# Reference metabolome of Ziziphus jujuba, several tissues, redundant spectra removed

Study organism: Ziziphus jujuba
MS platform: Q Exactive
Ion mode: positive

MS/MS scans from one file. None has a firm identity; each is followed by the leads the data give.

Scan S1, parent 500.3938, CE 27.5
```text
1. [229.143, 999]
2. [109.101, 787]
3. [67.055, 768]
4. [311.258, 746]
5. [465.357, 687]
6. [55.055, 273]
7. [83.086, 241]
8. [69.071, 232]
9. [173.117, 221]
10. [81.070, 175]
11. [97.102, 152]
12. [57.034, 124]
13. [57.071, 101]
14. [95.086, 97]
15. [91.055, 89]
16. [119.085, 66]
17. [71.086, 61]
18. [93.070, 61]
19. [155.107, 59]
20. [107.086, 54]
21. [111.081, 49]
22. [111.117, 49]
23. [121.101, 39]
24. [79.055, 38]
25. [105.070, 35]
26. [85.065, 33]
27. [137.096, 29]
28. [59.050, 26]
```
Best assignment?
Ion C28H54NO6+, likely [M+NH4]+ of C28H50O6; structure open. (p = 0.97).
Peaks:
465.357 = C28H49O5+ loss of H2O + NH3
311.258 = C19H35O3+
229.143 = C12H21O4+
173.117 = C9H17O3+
155.107 = C9H15O2+
119.085 = C9H11+
111.117 = C8H15+
111.081 = C7H11O+
109.101 = C8H13+
107.086 = C8H11+
97.102 = C7H13+
95.086 = C7H11+
93.070 = C7H9+
91.055 = C7H7+
83.086 = C6H11+
81.070 = C6H9+
71.086 = C5H11+
69.071 = C5H9+
67.055 = C5H7+
57.071 = C4H9+
57.034 = C3H5O+
55.055 = C4H7+

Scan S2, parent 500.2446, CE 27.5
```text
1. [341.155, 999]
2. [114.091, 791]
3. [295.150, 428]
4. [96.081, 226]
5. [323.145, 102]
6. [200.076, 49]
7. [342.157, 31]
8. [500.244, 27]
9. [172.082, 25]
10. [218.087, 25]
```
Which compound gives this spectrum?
Low-mass fragments fit 114.091 C6H12NO+, 96.081 C6H10N+.

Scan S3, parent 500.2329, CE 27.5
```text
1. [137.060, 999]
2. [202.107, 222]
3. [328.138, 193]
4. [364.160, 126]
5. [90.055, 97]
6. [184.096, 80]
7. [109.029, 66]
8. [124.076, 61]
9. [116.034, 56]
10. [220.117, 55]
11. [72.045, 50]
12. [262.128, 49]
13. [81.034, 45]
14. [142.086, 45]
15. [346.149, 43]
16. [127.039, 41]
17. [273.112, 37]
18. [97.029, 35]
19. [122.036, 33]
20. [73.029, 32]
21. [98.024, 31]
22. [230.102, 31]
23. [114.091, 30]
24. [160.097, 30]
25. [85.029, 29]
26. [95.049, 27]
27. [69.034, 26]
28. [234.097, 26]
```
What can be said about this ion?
Ion C20H38NO13+, likely [M+H]+ of C20H37NO13; structure open. (p = 0.82).
Peaks:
364.160 = C15H26NO9+
262.128 = C11H20NO6+
220.117 = C9H18NO5+
202.107 = C9H16NO4+
184.096 = C9H14NO3+
142.086 = C7H12NO2+
137.060 = C8H9O2+
127.039 = C6H7O3+
124.076 = C7H10NO+
116.034 = C4H6NO3+
109.029 = C6H5O2+
90.055 = C3H8NO2+
81.034 = C5H5O+
72.045 = C3H6NO+

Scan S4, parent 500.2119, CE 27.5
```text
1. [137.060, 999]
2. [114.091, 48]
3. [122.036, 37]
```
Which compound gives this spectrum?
[M+NH4]+ of C23H30O11; a weak lead is COc1cc(C(CO)C(O)c2ccc(OC3OC(CO)C(O)C(O)C3O)c(OC)c2)ccc1O or something close to it. (p = 0.50).
Peaks:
137.060 = C8H9O2+
Chance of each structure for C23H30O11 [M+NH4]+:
Hovetrichoside A, COc1cc(C(CO)C(OC2OC(CO)C(O)C(O)C2O)c2ccc(O)c(OC)c2)ccc1O (0.12)
COc1cc(C(CO)C(O)c2ccc(OC3OC(CO)C(O)C(O)C3O)c(OC)c2)ccc1O (0.11)
none of these (0.77)

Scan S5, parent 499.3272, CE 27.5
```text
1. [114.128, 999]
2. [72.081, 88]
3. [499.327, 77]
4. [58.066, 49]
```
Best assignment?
Best ion formula, uncertain: C28H43N4O4+. (p = 0.81).
Peaks:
499.327 = precursor
114.128 = C7H16N+
72.081 = C4H10N+
58.066 = C3H8N+

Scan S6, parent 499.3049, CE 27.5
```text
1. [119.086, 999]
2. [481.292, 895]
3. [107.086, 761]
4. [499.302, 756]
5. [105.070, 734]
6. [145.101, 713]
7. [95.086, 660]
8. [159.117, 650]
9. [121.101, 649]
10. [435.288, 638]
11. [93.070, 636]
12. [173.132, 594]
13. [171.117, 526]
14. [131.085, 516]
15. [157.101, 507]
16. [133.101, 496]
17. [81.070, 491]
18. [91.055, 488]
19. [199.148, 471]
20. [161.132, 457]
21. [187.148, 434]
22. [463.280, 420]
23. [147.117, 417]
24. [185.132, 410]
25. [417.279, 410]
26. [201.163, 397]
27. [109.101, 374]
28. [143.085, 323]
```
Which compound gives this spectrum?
Low-mass fragments fit 171.117 C13H15+, 161.132 C12H17+, 159.117 C12H15+, 157.101 C12H13+, 147.117 C11H15+, 145.101 C11H13+, 143.085 C11H11+, 133.101 C10H13+, 131.085 C10H11+, 121.101 C9H13+, 119.086 C9H11+, 109.101 C8H13+, 107.086 C8H11+, 105.070 C8H9+, 95.086 C7H11+, 93.070 C7H9+, 91.055 C7H7+, 81.070 C6H9+. Possible markers: 91.055 (benzyl or tropylium).

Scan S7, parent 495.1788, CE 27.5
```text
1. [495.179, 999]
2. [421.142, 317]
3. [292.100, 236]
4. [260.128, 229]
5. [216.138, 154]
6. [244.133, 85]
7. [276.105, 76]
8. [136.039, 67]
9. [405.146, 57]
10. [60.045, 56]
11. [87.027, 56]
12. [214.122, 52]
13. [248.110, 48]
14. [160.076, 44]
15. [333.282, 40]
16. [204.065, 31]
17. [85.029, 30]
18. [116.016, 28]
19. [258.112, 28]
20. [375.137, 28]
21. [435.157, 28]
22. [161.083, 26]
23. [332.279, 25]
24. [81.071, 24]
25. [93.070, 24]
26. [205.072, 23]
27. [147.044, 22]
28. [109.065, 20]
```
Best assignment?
Neutral losses: C8H13NO5 to 292.100. Tentative formulas, best first: C23H31N2O8S+, score 0.69. The first would be C23H30N2O8S as [M+H]+. Under C23H31N2O8S+: main product ions: 421.142 C20H25N2O6S+, 375.137 C19H23N2O4S+, 292.100 C15H18NO3S+, 276.105 C15H18NO2S+, 260.128 C15H18NO3+, 258.112 C15H16NO3+, 248.110 C14H18NOS+, 244.133 C15H18NO2+, 216.138 C14H18NO+, 214.122 C14H16NO+, 204.065 C11H10NO3+, 160.076 C10H10NO+, 147.044 C9H7O2+, 136.039 C7H6NO2+, 116.016 C4H6NOS+, 109.065 C7H9O+, 93.070 C7H9+, 87.027 C4H7S+, 85.029 C4H5O2+, 81.071 C6H9+, 60.045 C2H6NO+.

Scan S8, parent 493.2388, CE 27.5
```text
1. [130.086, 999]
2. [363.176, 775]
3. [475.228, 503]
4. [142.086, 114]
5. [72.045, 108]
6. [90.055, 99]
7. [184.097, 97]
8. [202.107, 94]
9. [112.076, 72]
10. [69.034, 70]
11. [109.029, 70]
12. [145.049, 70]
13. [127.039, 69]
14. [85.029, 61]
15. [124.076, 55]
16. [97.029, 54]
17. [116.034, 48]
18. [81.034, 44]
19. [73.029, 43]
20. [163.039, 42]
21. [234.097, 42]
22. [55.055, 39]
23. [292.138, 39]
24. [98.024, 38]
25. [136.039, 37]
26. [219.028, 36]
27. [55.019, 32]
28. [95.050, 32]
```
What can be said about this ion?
Tentative formulas, best first: C21H37N2O11+, score 0.84. The first would be C21H36N2O11 as [M+H]+. Under C21H37N2O11+: fragments: 475.228 C21H35N2O10+, 363.176 C15H27N2O8+, 234.097 C9H16NO6+, 202.107 C9H16NO4+, 184.097 C9H14NO3+, 163.039 C9H7O3+, 145.049 C6H9O4+, 142.086 C7H12NO2+, 130.086 C6H12NO2+, 127.039 C6H7O3+, 124.076 C7H10NO+, 116.034 C4H6NO3+, 112.076 C6H10NO+, 109.029 C6H5O2+, 97.029 C5H5O2+, 90.055 C3H8NO2+, 85.029 C4H5O2+, 81.034 C5H5O+, 73.029 C3H5O2+, 72.045 C3H6NO+, 69.034 C4H5O+.

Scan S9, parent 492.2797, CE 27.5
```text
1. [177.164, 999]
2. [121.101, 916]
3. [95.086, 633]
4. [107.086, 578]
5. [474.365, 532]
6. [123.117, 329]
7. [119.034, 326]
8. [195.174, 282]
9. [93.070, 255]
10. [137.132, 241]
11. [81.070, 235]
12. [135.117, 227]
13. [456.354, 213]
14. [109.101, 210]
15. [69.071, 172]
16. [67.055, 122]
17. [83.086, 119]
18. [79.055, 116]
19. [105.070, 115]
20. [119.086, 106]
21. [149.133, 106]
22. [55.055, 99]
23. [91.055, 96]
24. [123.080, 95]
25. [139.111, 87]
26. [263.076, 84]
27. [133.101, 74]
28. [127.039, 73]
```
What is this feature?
Best ion formula, uncertain: C23H42NO10+. (p = 0.59).
Peaks:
263.076 = C10H15O8+
195.174 = C13H23O+
177.164 = C13H21+
149.133 = C11H17+
139.111 = C9H15O+
137.132 = C10H17+
135.117 = C10H15+
133.101 = C10H13+
127.039 = C6H7O3+
123.117 = C9H15+
123.080 = C8H11O+
121.101 = C9H13+
119.086 = C9H11+
119.034 = C4H7O4+
109.101 = C8H13+
107.086 = C8H11+
105.070 = C8H9+
95.086 = C7H11+
93.070 = C7H9+
91.055 = C7H7+
83.086 = C6H11+
81.070 = C6H9+
79.055 = C6H7+
69.071 = C5H9+
67.055 = C5H7+
55.055 = C4H7+

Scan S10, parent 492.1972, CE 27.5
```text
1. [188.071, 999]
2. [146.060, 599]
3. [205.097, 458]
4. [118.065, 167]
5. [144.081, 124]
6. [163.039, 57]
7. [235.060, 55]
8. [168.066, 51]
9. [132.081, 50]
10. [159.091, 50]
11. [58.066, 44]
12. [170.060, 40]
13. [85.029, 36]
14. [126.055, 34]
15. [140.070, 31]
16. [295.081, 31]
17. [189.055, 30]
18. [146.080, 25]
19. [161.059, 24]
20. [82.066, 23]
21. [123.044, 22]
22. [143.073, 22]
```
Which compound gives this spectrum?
Low-mass fragments fit 168.066 C8H10NO3+, 144.081 C10H10N+, 118.065 C8H8N+. Tentative formulas, best first: C23H30N3O9+, score 0.47.

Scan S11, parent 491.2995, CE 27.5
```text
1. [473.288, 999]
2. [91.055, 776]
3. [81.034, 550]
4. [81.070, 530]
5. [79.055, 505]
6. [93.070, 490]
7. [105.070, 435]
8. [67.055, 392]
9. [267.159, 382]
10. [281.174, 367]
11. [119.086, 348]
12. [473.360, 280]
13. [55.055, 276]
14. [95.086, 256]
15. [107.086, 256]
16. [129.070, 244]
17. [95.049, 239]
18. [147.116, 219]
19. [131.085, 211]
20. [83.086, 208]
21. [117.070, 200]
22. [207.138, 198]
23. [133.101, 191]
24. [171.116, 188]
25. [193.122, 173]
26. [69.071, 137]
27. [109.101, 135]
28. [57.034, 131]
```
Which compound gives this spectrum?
The ion is C28H43O7+. (p = 0.93).
Peaks:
267.159 = C15H23O4+
207.138 = C13H19O2+
193.122 = C12H17O2+
171.116 = C13H15+
147.116 = C11H15+
133.101 = C10H13+
131.085 = C10H11+
129.070 = C10H9+
119.086 = C9H11+
117.070 = C9H9+
109.101 = C8H13+
107.086 = C8H11+
105.070 = C8H9+
95.086 = C7H11+
95.049 = C6H7O+
93.070 = C7H9+
91.055 = C7H7+
83.086 = C6H11+
81.070 = C6H9+
81.034 = C5H5O+
79.055 = C6H7+
69.071 = C5H9+
67.055 = C5H7+
57.034 = C3H5O+
55.055 = C4H7+

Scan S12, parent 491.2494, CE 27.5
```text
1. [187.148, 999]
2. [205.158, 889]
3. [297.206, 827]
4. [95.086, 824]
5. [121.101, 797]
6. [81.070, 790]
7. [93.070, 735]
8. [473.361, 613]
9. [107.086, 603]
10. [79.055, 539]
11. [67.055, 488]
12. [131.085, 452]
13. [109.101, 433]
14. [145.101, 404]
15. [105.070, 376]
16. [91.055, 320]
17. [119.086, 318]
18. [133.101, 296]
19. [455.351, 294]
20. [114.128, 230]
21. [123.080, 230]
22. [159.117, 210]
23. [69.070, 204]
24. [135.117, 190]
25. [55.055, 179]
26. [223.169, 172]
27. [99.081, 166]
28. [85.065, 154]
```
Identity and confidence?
Best ion formula, uncertain: C24H35N4O7+. This spectrum alone may not be enough to confirm it. (p = 0.71).
Peaks:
297.206 = C17H29O4+
223.169 = C14H23O2+
205.158 = C14H21O+
187.148 = C14H19+
159.117 = C12H15+
145.101 = C11H13+
135.117 = C10H15+
133.101 = C10H13+
131.085 = C10H11+
123.080 = C8H11O+
121.101 = C9H13+
119.086 = C9H11+
114.128 = C7H16N+
109.101 = C8H13+
107.086 = C8H11+
105.070 = C8H9+
99.081 = C6H11O+
95.086 = C7H11+
93.070 = C7H9+
91.055 = C7H7+
85.065 = C5H9O+
81.070 = C6H9+
79.055 = C6H7+
69.070 = C5H9+
67.055 = C5H7+
55.055 = C4H7+

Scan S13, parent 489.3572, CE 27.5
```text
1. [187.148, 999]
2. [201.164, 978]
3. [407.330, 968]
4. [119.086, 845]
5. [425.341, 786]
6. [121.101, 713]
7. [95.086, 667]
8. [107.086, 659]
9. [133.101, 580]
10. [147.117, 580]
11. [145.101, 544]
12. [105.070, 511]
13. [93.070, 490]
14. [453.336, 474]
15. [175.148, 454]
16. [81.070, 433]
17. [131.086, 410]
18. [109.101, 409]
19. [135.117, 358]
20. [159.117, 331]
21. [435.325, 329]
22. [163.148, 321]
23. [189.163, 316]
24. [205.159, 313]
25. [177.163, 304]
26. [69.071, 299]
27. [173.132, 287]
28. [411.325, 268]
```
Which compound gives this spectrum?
[M+H]+ of C30H48O5; probably euscaphic acid, CC1CCC2(C(=O)O)CCC3(C)C(=CCC4C5(C)CC(O)C(O)C(C)(C)C5CCC43C)C2C1(C)O or a near isomer. (p = 0.89).
Peaks:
453.336 = C30H45O3+ loss of 2 H2O
435.325 = C30H43O2+ loss of 3 H2O
425.341 = C29H45O2+ loss of CH2O2 + H2O
407.330 = C29H43O+ loss of CH6O4
205.159 = C14H21O+
201.164 = C15H21+
189.163 = C14H21+
187.148 = C14H19+
177.163 = C13H21+
175.148 = C13H19+
173.132 = C13H17+
163.148 = C12H19+
159.117 = C12H15+
147.117 = C11H15+
145.101 = C11H13+
135.117 = C10H15+
133.101 = C10H13+
131.086 = C10H11+
121.101 = C9H13+
119.086 = C9H11+
109.101 = C8H13+
107.086 = C8H11+
105.070 = C8H9+
95.086 = C7H11+
93.070 = C7H9+
81.070 = C6H9+
69.071 = C5H9+
Chance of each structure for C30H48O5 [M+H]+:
euscaphic acid, CC1CCC2(C(=O)O)CCC3(C)C(=CCC4C5(C)CC(O)C(O)C(C)(C)C5CCC43C)C2C1(C)O (0.47)
arjunic acid, CC1(C)CCC2(C(=O)O)CCC3(C)C(=CCC4C5(C)CC(O)C(O)C(C)(C)C5CCC43C)C2C1O (0.07)
CC(C(=O)O)C1(O)CCC2C3=CCC4C5(C)CC(O)C(O)C(C)(C)C5CCC4(C)C3(C)CCC21C (0.04)
CC1(C)CCC2(C(=O)O)CCC3(C)C(=CCC4C5(C)CC(O)C(O)C(C)(C)C5CCC43C)C2(O)C1 (0.04)
none of these (0.38)

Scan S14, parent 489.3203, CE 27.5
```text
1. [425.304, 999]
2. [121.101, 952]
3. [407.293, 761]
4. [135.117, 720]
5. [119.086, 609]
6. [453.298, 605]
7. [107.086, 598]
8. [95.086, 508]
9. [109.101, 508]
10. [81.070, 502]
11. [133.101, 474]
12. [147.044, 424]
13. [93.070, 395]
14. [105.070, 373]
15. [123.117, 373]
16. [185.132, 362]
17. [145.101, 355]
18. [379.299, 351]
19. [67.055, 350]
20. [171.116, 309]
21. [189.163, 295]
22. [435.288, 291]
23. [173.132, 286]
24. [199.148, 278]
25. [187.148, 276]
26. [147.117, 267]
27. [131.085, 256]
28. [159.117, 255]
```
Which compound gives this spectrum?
The ion is C29H45O6+. (p = 0.99).
Peaks:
199.148 = C15H19+
189.163 = C14H21+
187.148 = C14H19+
185.132 = C14H17+
173.132 = C13H17+
171.116 = C13H15+
159.117 = C12H15+
147.117 = C11H15+
147.044 = C9H7O2+
145.101 = C11H13+
135.117 = C10H15+
133.101 = C10H13+
131.085 = C10H11+
123.117 = C9H15+
121.101 = C9H13+
119.086 = C9H11+
109.101 = C8H13+
107.086 = C8H11+
105.070 = C8H9+
95.086 = C7H11+
93.070 = C7H9+
81.070 = C6H9+
67.055 = C5H7+

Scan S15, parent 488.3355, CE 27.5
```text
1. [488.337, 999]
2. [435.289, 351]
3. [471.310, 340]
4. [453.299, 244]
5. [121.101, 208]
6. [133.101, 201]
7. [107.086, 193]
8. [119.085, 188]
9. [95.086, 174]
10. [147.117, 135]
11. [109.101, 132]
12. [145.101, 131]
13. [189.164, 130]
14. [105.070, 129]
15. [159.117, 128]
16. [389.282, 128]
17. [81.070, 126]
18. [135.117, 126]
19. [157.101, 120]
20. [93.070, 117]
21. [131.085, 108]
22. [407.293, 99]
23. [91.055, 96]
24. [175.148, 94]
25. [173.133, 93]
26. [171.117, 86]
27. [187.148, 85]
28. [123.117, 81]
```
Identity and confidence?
Best ion formula, uncertain: C29H46NO5+. (p = 0.81).
Peaks:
488.337 = precursor
471.310 = C29H43O5+ loss of NH3
453.299 = C29H41O4+ loss of H2O + NH3
435.289 = C29H39O3+ loss of 2 H2O + NH3
189.164 = C14H21+
187.148 = C14H19+
175.148 = C13H19+
173.133 = C13H17+
171.117 = C13H15+
159.117 = C12H15+
157.101 = C12H13+
147.117 = C11H15+
145.101 = C11H13+
135.117 = C10H15+
133.101 = C10H13+
131.085 = C10H11+
123.117 = C9H15+
121.101 = C9H13+
119.085 = C9H11+
109.101 = C8H13+
107.086 = C8H11+
105.070 = C8H9+
95.086 = C7H11+
93.070 = C7H9+
91.055 = C7H7+
81.070 = C6H9+

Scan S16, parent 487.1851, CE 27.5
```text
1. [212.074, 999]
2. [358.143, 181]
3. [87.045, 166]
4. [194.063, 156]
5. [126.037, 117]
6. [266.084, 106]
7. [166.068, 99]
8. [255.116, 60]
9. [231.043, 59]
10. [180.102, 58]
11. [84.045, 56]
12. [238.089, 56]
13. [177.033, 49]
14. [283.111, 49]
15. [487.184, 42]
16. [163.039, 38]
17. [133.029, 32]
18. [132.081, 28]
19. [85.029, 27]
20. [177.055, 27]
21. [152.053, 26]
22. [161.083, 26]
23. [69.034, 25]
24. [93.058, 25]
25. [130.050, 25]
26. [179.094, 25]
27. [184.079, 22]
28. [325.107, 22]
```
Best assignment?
Ion C20H31N4O8S+, likely [M+H]+ of C20H30N4O8S; structure open. (p = 0.80).
Peaks:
487.184 = precursor
358.143 = C15H24N3O5S+
283.111 = C13H19N2O3S+
266.084 = C13H16NO3S+
255.116 = C12H19N2O2S+
238.089 = C12H16NO2S+
231.043 = C8H11N2O4S+
212.074 = C10H14NO2S+
194.063 = C10H12NOS+
180.102 = C10H14NO2+
177.033 = C5H9N2O3S+
166.068 = C9H12NS+
126.037 = C6H8NS+
87.045 = C4H7O2+
84.045 = C4H6NO+

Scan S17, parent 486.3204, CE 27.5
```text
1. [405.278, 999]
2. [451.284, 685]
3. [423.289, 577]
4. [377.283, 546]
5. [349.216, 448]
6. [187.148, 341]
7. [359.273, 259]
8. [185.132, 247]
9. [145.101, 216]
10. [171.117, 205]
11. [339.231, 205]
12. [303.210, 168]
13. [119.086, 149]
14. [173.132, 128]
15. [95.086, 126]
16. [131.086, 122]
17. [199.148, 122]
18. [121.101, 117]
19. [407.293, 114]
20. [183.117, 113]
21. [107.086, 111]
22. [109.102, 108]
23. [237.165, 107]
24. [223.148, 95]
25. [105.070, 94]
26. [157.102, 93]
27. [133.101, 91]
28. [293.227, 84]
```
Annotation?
Best ion formula, uncertain: C29H44NO5+. (p = 0.90).
Peaks:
451.284 = C29H39O4+ loss of H2O + NH3
423.289 = C28H39O3+ loss of CH5NO2
405.278 = C28H37O2+ loss of CH7NO3
377.283 = C27H37O+
339.231 = C23H31O2+
293.227 = C22H29+
237.165 = C18H21+
223.148 = C17H19+
199.148 = C15H19+
187.148 = C14H19+
185.132 = C14H17+
183.117 = C14H15+
173.132 = C13H17+
171.117 = C13H15+
157.102 = C12H13+
145.101 = C11H13+
133.101 = C10H13+
131.086 = C10H11+
121.101 = C9H13+
119.086 = C9H11+
109.102 = C8H13+
107.086 = C8H11+
105.070 = C8H9+
95.086 = C7H11+

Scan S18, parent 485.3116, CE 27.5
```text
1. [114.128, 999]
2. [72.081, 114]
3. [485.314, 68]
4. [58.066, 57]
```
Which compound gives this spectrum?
Best ion formula, uncertain: C27H41N4O4+. Class: Carboxylic acids and derivatives. (p = 0.53).
Peaks:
485.314 = precursor
114.128 = C7H16N+
72.081 = C4H10N+
58.066 = C3H8N+
Chance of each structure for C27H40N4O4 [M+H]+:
CCC(C)C1NC(=O)C2C(CCN2C(=O)C(CC(C)C)N(C)C)Oc2ccc(cc2)C=CNC1=O (0.09)
CC(C)CC(C(=O)NC1C(=O)N2CCCC2C(=O)NC=Cc2ccc(cc2)OC1C(C)C)N(C)C (0.08)
CCC(C)C1NC(=O)C2C(CCN2C(=O)C(C(C)CC)N(C)C)Oc2ccc(cc2)C=CNC1=O (0.07)
none of these (0.76)

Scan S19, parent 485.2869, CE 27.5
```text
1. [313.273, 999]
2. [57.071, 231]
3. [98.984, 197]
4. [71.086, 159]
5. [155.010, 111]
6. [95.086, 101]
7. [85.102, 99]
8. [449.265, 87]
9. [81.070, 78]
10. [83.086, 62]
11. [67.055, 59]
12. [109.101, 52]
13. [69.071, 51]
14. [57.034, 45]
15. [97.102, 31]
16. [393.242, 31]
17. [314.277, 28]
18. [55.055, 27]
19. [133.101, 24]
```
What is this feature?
A weak lead: LPG 16:0, C22H45O9P, [M+H]+. (p = 0.64).
Peaks:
313.273 = C19H37O3+
155.010 = C3H8O5P+
109.101 = C8H13+
98.984 = H4O4P+
95.086 = C7H11+
85.102 = C6H13+
83.086 = C6H11+
81.070 = C6H9+
71.086 = C5H11+
69.071 = C5H9+
67.055 = C5H7+
57.071 = C4H9+
57.034 = C3H5O+
